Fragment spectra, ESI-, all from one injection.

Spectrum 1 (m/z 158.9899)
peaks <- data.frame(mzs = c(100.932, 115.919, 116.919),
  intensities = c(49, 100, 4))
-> Likely inorganic or metal-containing ion. (p = 0.80) The spectrum may be mixed. Elutes at 31.1 min. Energy setting: 21.5.

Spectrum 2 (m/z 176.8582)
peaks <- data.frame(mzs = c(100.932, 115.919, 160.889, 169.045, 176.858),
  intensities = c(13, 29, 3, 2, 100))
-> Likely inorganic or metal-containing ion. A better scan would help confirm this. (p = 0.78). Elutes at 31.1 min. Energy setting: 21.5.

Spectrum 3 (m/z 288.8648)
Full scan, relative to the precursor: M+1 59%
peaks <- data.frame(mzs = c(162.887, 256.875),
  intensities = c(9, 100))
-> Likely inorganic or metal-containing ion. A better scan would help confirm this. (p = 0.78). Elutes at 31.1 min. Energy setting: 21.5.

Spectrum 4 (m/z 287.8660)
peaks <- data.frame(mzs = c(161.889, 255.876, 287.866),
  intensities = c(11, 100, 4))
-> Likely inorganic or metal-containing ion. A better scan would help confirm this. (p = 0.78). Elutes at 31.1 min. Energy setting: 21.5.

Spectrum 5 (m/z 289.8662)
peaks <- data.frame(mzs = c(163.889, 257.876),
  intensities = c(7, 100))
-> Likely inorganic or metal-containing ion. A better scan would help confirm this. (p = 0.78). Elutes at 31.1 min. Energy setting: 21.5.

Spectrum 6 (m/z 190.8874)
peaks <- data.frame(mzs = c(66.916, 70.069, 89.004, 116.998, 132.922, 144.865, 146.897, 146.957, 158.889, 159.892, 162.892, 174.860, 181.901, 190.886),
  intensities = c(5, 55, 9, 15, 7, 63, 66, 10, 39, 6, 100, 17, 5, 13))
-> Likely inorganic or metal-containing ion. (p = 0.80) The spectrum may be mixed. Elutes at 31.1 min. Energy setting: 21.5.

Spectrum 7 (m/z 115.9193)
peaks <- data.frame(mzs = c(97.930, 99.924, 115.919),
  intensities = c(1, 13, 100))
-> Likely inorganic or metal-containing ion. A better scan would help confirm this. (p = 0.78). Elutes at 31.2 min. Energy setting: 21.5.

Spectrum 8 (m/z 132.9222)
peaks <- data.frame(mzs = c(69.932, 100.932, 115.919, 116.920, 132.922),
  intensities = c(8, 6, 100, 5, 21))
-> Likely inorganic or metal-containing ion. A better scan would help confirm this. (p = 0.78). Elutes at 31.2 min. Energy setting: 21.5.

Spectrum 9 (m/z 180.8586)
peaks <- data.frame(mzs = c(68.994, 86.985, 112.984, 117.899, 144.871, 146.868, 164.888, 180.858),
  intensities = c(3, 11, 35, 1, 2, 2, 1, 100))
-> Likely inorganic or metal-containing ion. (p = 0.80) The spectrum may be mixed. Elutes at 31.2 min. Energy setting: 21.5.

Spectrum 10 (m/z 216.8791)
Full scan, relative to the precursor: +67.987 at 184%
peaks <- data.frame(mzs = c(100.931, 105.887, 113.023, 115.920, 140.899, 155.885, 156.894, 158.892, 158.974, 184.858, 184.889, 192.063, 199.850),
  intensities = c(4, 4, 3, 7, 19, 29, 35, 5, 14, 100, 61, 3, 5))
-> Likely inorganic or metal-containing ion. (p = 0.80). Elutes at 31.2 min. Energy setting: 21.5.

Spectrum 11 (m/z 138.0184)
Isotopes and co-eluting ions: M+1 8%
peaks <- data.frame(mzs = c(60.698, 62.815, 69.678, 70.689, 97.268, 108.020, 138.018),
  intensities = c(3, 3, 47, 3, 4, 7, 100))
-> Likely inorganic or metal-containing ion. A better scan would help confirm this. (p = 0.78). Elutes at 31.2 min. Energy setting: 21.5.

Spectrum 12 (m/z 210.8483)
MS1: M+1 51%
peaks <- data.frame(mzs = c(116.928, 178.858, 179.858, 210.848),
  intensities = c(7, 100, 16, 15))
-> Likely inorganic or metal-containing ion. (p = 0.80). Elutes at 31.2 min. Energy setting: 21.5.

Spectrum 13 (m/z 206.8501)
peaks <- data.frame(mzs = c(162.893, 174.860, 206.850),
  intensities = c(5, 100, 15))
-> Likely inorganic or metal-containing ion. (p = 0.80). Elutes at 31.2 min. Energy setting: 21.5.

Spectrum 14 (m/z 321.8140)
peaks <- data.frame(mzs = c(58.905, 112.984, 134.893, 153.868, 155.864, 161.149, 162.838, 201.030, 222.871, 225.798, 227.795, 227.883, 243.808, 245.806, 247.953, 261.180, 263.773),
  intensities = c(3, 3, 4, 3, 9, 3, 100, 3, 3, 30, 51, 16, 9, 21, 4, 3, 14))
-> Likely inorganic or metal-containing ion. (p = 0.80). Elutes at 31.2 min. Energy setting: 21.5.

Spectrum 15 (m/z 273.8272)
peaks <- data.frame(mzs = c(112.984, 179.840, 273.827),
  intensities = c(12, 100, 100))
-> Likely inorganic or metal-containing ion. A better scan would help confirm this. (p = 0.78). Elutes at 31.2 min. Energy setting: 21.5.

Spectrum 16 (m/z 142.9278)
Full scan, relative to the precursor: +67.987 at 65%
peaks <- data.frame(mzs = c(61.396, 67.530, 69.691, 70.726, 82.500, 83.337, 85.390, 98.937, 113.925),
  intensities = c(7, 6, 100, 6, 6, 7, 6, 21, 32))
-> Likely inorganic or metal-containing ion. A better scan would help confirm this. (p = 0.78). Elutes at 31.2 min. Energy setting: 21.5.

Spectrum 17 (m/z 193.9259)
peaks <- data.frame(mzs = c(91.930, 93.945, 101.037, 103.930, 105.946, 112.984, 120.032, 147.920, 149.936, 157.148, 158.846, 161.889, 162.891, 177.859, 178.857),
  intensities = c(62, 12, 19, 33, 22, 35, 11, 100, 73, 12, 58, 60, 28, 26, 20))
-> Likely inorganic or metal-containing ion. (p = 0.80) The spectrum may be mixed. Elutes at 31.2 min. Energy setting: 21.5.

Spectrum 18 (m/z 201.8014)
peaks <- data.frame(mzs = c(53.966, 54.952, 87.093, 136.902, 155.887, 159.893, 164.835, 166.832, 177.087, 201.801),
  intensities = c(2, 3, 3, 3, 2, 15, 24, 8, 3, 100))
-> Likely inorganic or metal-containing ion. (p = 0.80). Elutes at 31.2 min. Energy setting: 21.5.

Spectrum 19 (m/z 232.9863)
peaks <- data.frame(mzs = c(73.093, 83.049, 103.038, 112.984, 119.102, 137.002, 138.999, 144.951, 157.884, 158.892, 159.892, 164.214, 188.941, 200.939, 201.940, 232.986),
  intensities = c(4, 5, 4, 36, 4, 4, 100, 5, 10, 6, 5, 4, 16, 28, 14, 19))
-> Likely inorganic or metal-containing ion. (p = 0.80) The spectrum may be mixed. Elutes at 31.2 min. Energy setting: 21.5.

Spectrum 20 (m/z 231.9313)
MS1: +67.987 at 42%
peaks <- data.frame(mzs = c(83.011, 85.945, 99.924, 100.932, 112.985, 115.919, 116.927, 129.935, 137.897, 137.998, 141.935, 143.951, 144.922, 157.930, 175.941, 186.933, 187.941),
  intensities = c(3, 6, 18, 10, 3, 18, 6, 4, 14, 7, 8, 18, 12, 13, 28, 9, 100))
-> Likely inorganic or metal-containing ion. (p = 0.80). Elutes at 31.2 min. Energy setting: 21.5.

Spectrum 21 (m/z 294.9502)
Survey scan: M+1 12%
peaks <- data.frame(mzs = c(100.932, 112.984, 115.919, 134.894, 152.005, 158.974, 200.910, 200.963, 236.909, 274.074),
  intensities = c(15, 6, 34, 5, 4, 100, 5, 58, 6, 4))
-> Likely inorganic or metal-containing ion. (p = 0.80). Elutes at 31.2 min. Energy setting: 21.5.

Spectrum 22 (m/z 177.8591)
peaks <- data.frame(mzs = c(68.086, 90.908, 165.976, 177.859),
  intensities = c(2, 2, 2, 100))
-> Likely inorganic or metal-containing ion. A better scan would help confirm this. (p = 0.78). Elutes at 31.3 min. Energy setting: 21.5.

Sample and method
Organism: Solanum lycopersicum
MS platform: Thermo Q Exactive Plus Orbitrap
Preparation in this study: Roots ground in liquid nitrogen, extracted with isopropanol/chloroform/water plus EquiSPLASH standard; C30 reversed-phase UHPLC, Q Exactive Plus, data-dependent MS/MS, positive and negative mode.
Material: roots
Method: C30 reversed phase, negative mode
Strain: Moneymaker
Treatment: hypoxia (48 h waterlogging)
Extract: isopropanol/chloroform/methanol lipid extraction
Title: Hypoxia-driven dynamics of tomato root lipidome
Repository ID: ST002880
